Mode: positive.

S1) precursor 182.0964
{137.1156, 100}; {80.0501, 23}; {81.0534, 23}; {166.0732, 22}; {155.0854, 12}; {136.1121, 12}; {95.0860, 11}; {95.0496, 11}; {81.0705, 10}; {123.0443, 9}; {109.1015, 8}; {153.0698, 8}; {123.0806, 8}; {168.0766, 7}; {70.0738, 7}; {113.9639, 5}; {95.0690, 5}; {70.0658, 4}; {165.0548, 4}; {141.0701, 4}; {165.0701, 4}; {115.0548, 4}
Tentative composition C13H12N+. Much of the strong signal is not assigned to this ion. RT = 655 s

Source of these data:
Instrument: Q Exactive
Extract: methanol
Run type: medium control
Title: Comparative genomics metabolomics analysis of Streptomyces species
